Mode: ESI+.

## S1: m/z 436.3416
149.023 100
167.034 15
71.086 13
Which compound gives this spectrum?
Likely formula C26H42O4 ([M+NH4]+, ion C26H46NO4+). Likely class: Benzene and substituted derivatives. Confidence 0.93. Retention 14.8 min.
Annotated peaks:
m/z 71.086 C5H11+
m/z 149.023 C8H5O3+
m/z 167.034 C8H7O4+
Possible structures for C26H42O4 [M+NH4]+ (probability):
Dinonyl phthalate, CCCCCCCCCOC(=O)c1ccccc1C(=O)OCCCCCCCCC (0.11)
Octyl decyl phthalate, CCCCCCCCCCOC(=O)c1ccccc1C(=O)OCCCCCCCC (0.05)
1-O-heptyl 2-O-undecyl benzene-1,2-dicarboxylate, CCCCCCCCCCCOC(=O)c1ccccc1C(=O)OCCCCCCC (0.04)
bis(2-ethylheptyl) benzene-1,2-dicarboxylate, CCCCCC(CC)COC(=O)c1ccccc1C(=O)OCC(CC)CCCCC (0.03)
something else (0.77)

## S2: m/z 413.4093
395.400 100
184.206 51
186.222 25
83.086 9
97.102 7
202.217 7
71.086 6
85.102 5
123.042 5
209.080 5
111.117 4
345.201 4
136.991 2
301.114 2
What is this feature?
Neutral losses: H2O to 395.400. Tentative formulas, best first: C25H53N2O2+ 0.84. Top candidate: [M+H]+ of C25H52N2O2. If C25H53N2O2+: main product ions: 395.400 C25H51N2O+, 202.217 C12H28NO+, 186.222 C12H28N+, 184.206 C12H26N+, 111.117 C8H15+, 97.102 C7H13+, 85.102 C6H13+, 83.086 C6H11+, 71.086 C5H11+. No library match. Retention 15.1 min.

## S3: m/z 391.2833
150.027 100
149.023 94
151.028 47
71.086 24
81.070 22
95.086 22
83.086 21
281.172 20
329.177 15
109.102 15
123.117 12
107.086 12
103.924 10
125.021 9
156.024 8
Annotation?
Small ions: 123.117 C9H15+, 109.102 C8H13+, 107.086 C8H11+, 95.086 C7H11+, 81.070 C6H9+, 71.086 C5H11+. No confident formula. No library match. Retention 14.7 min.

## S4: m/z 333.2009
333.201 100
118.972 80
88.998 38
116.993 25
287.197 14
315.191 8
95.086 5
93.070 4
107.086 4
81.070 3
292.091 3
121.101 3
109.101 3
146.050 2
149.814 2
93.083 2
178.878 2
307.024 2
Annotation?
Neutral losses: CH2O2 to 287.197. Small ions: 95.086 C7H11+, 93.070 C7H9+. No confident formula. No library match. Retention 15.0 min.

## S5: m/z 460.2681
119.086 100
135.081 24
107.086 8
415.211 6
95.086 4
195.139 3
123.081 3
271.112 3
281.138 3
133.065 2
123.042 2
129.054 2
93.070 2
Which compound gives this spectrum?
Small ions: 135.081 C9H11O+, 119.086 C9H11+, 107.086 C8H11+. Tentative formulas, best first: C26H38NO6+ 0.17. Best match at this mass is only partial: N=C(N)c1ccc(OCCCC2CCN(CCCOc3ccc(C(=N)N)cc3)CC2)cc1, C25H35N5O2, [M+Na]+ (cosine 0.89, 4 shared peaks). Retention 14.7 min.

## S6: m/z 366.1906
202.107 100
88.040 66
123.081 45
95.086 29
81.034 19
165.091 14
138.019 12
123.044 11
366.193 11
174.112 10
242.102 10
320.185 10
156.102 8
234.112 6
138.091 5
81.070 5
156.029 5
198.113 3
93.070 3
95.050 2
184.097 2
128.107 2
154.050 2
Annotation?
Tentatively Harzianic acid, CCCC=CC=CC(O)=C1C(=O)C(CC(O)(C(=O)O)C(C)C)N(C)C1=O (C19H27NO6, [M+H]+). Confidence 0.54. Retention 14.8 min.
Annotated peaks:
m/z 81.034 C5H5O+
m/z 81.070 C6H9+
m/z 88.040 C3H6NO2+
m/z 95.086 C7H11+
m/z 123.044 C7H7O2+
m/z 123.081 C8H11O+
m/z 138.019 C6H4NO3+
m/z 138.091 C8H12NO+
m/z 156.029 C6H6NO4+
m/z 156.102 C8H14NO2+
m/z 165.091 C10H13O2+
m/z 174.112 C8H16NO3+
m/z 202.107 C9H16NO4+
m/z 234.112 C13H16NO3+
m/z 242.102 C11H16NO5+
m/z 320.185 C18H26NO4+ loss of CH2O2
m/z 366.193 C19H28NO6+ precursor
Possible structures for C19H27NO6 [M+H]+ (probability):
Harzianic acid, CCCC=CC=CC(O)=C1C(=O)C(CC(O)(C(=O)O)C(C)C)N(C)C1=O (0.54)
something else (0.46)

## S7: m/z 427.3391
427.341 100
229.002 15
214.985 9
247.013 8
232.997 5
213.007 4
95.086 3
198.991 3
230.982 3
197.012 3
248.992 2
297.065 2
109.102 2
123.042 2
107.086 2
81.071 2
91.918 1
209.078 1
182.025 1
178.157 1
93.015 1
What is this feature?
Small ions: 109.102 C8H13+, 107.086 C8H11+, 95.086 C7H11+, 81.071 C6H9+. No confident formula. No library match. Retention 15.1 min.

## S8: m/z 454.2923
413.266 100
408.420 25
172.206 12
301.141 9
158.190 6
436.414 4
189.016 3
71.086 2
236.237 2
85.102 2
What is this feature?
Tentative formulas, best first: C21H45NO7P+ 0.51. Top candidate: [M+H]+ of C21H44NO7P. If C21H45NO7P+: fragment formulas: 413.266 C19H42O7P+, 301.141 C11H26O7P+, 172.206 C11H26N+, 158.190 C10H24N+. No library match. Retention 14.8 min.

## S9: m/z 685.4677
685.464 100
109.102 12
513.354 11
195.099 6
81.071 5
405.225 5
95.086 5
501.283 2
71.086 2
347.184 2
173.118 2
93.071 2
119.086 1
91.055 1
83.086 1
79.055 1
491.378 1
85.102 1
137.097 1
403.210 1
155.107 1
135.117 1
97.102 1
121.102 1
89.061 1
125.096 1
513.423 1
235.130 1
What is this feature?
Best ion formula, uncertain: C39H66NaO8+. Retention 15.0 min.
Annotated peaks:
m/z 71.086 C5H11+
m/z 79.055 C6H7+
m/z 81.071 C6H9+
m/z 83.086 C6H11+
m/z 85.102 C6H13+
m/z 91.055 C7H7+
m/z 93.071 C7H9+
m/z 95.086 C7H11+
m/z 97.102 C7H13+
m/z 109.102 C8H13+
m/z 119.086 C9H11+
m/z 121.102 C9H13+
m/z 125.096 C8H13O+
m/z 135.117 C10H15+
m/z 137.097 C9H13O+
m/z 155.107 C9H15O2+
m/z 173.118 C9H17O3+
m/z 195.099 C9H16NaO3+
m/z 235.130 C12H20NaO3+
m/z 347.184 C18H28NaO5+
m/z 403.210 C21H32NaO6+
m/z 405.225 C21H34NaO6+
m/z 501.283 C27H42NaO7+
m/z 513.354 C30H50NaO5+
m/z 685.464 C39H66NaO8+ precursor

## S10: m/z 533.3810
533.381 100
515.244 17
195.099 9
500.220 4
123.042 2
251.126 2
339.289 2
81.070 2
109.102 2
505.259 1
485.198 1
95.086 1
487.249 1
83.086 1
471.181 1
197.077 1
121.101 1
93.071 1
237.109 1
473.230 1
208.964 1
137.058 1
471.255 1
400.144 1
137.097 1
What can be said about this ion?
Small ions: 109.102 C8H13+, 95.086 C7H11+, 83.086 C6H11+, 81.070 C6H9+. No confident formula. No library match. Retention 14.8 min.

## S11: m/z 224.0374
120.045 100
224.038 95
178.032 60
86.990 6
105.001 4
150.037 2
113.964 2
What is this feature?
[M+H]+ of C10H9NO3S; probably Dihydroaeruginoic acid, O=C(O)C1CSC(c2ccccc2O)=N1 or a near isomer. Likely class: Carboxylic acids and derivatives. Confidence 0.75. Retention 15.1 min.
Annotated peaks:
m/z 86.990 C3H3OS+
m/z 105.001 C3H5O2S+
m/z 120.045 C7H6NO+
m/z 178.032 C9H8NOS+ loss of CH2O2
m/z 224.038 C10H10NO3S+ precursor
Possible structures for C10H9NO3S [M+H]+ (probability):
Dihydroaeruginoic acid, O=C(O)C1CSC(c2ccccc2O)=N1 (0.47)
something else (0.53)

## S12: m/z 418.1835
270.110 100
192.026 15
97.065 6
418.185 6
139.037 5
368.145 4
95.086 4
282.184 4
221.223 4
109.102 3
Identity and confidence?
Likely formula C20H29NO7 ([M+Na]+, ion C20H29NNaO7+). Confidence 0.89. Retention 15.0 min.
Annotated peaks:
m/z 97.065 C6H9O+
m/z 139.037 C5H8NaO3+
m/z 192.026 C7H7NNaO4+
m/z 270.110 C14H17NNaO3+
m/z 418.185 C20H29NNaO7+ precursor

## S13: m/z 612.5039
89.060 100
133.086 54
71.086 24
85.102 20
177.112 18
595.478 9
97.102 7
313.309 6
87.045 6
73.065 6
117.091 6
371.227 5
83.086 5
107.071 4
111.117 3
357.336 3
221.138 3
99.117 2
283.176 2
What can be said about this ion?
[M+NH4]+ of C32H66O9; a weak lead is CCCCCCCCCCCCCCCCOCCOCCOCCOCCOCCOCCOCCOCCO or something close to it. Likely class: Organooxygen compounds. Confidence 0.54. Retention 15.2 min.
Annotated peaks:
m/z 71.086 C5H11+
m/z 73.065 C4H9O+
m/z 83.086 C6H11+
m/z 85.102 C6H13+
m/z 87.045 C4H7O2+
m/z 97.102 C7H13+
m/z 117.091 C6H13O2+
m/z 595.478 C32H67O9+ loss of NH3
Possible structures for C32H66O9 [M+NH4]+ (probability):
CCCCCCCCCCCCCCCCOCCOCCOCCOCCOCCOCCOCCOCCO (0.54)
something else (0.46)

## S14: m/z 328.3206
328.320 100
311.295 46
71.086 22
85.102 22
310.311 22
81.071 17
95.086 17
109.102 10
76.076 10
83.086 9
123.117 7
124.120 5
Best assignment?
[M+H]+ of C20H41NO2; probably NAE 18:0, CCCCCCCCCCCCCCCCCC(=O)NCCO or a near isomer. Likely class: Organonitrogen compounds. Confidence 0.79. Retention 15.2 min.
Annotated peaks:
m/z 71.086 C5H11+
m/z 76.076 C3H10NO+
m/z 81.071 C6H9+
m/z 83.086 C6H11+
m/z 85.102 C6H13+
m/z 95.086 C7H11+
m/z 109.102 C8H13+
m/z 123.117 C9H15+
m/z 310.311 C20H40NO+ loss of H2O
m/z 311.295 C20H39O2+ loss of NH3
m/z 328.320 C20H42NO2+ precursor
Possible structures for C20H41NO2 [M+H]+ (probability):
NAE 18:0, CCCCCCCCCCCCCCCCCC(=O)NCCO (0.79)
something else (0.21)

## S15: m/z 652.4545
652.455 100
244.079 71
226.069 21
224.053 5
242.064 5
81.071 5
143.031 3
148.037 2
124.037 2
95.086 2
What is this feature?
Likely formula C38H63NO6 ([M+Na]+, ion C38H63NNaO6+). Confidence 0.87. Retention 15.0 min.
Annotated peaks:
m/z 81.071 C6H9+
m/z 143.031 C4H8NaO4+
m/z 224.053 C8H11NNaO5+
m/z 226.069 C8H13NNaO5+
m/z 242.064 C8H13NNaO6+
m/z 244.079 C8H15NNaO6+
m/z 652.455 C38H63NNaO6+ precursor

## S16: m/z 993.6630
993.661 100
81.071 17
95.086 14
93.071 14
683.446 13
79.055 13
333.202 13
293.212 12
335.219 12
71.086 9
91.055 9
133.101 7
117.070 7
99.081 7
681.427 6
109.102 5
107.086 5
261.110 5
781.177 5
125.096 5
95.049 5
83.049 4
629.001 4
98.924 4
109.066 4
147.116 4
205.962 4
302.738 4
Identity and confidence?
Small ions: 133.101 C10H13+, 117.070 C9H9+, 109.102 C8H13+, 107.086 C8H11+, 99.081 C6H11O+, 95.086 C7H11+, 95.049 C6H7O+, 93.071 C7H9+, 91.055 C7H7+, 83.049 C5H7O+, 81.071 C6H9+, 79.055 C6H7+. Possible markers: 91.055 (benzyl or tropylium). No confident formula. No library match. Retention 14.9 min.

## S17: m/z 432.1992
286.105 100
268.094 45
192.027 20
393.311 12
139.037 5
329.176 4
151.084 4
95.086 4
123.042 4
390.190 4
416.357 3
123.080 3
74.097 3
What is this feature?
Best ion formula, uncertain: C21H31NNaO7+. Confidence 0.51. Retention 14.7 min.
Annotated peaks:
m/z 95.086 C7H11+
m/z 139.037 C5H8NaO3+
m/z 192.027 C7H7NNaO4+
m/z 268.094 C14H15NNaO3+
m/z 286.105 C14H17NNaO4+
m/z 329.176 C20H25O4+

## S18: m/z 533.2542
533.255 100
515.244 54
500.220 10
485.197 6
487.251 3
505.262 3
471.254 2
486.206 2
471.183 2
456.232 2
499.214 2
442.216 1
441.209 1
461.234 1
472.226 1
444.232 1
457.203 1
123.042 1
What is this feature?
Likely formula C33H32N4O3 ([M+H]+, ion C33H33N4O3+). Likely class: Tetrapyrroles and derivatives. Confidence 0.80. Retention 14.8 min.
Annotated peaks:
m/z 471.183 C30H23N4O2+ loss of C3H10O
m/z 471.254 C32H31N4+ loss of CH2O3
m/z 485.197 C31H25N4O2+ loss of C2H8O
m/z 487.251 C32H31N4O+ loss of CH2O2
m/z 500.220 C32H28N4O2+•
m/z 505.262 C32H33N4O2+ loss of CO
m/z 515.244 C33H31N4O2+ loss of H2O
m/z 533.255 C33H33N4O3+ precursor

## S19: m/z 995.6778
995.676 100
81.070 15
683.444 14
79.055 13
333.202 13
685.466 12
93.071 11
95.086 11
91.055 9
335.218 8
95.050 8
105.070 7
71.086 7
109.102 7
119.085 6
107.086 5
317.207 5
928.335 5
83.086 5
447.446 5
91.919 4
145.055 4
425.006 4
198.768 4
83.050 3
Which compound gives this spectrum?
Small ions: 119.085 C9H11+, 109.102 C8H13+, 107.086 C8H11+, 105.070 C8H9+, 95.086 C7H11+, 95.050 C6H7O+, 93.071 C7H9+, 91.055 C7H7+, 83.086 C6H11+, 81.070 C6H9+, 79.055 C6H7+, 71.086 C5H11+. Possible markers: 91.055 (benzyl or tropylium). No confident formula. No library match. Retention 14.9 min.

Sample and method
Mass spectrometer: Q Exactive
Medium: modified maltose-yeast extract-malt extract agar
Run type: medium control
Dataset: Metabolomics of plant pathogen Streptomyces sp. 11-1-2
